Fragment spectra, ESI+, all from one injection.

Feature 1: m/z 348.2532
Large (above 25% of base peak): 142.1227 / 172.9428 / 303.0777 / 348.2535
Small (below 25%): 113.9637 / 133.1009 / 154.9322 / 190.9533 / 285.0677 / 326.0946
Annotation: Best ion formula, uncertain: C21H34NO3+. Retention 174 s.

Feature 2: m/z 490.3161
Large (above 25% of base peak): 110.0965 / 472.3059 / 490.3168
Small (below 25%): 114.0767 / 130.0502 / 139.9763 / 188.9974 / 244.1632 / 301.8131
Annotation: Best ion formula, uncertain: C28H44NO6+. Retention 176 s.
Peak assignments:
- 110.0965 = C7H12N+
- 130.0502 = C5H8NO3+
- 472.3059 = C28H42NO5+ loss of H2O
- 490.3168 = C28H44NO6+ precursor

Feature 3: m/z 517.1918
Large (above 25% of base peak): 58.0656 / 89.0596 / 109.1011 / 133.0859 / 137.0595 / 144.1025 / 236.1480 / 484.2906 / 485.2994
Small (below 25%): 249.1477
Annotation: By mass alone: 144.1025 C7H14NO2+, 109.1011 C8H13+, 89.0596 C4H9O2+, 58.0656 C3H8N+. Possible markers: 89.0596 (polyethylene glycol unit). Retention 177 s.

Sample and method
Source given for the study: environmental samples
Mass spectrometer: Q Exactive
Preparation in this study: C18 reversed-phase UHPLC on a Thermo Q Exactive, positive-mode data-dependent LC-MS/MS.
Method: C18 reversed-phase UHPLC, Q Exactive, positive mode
Project: EMP 500 Metabolomics
Keywords: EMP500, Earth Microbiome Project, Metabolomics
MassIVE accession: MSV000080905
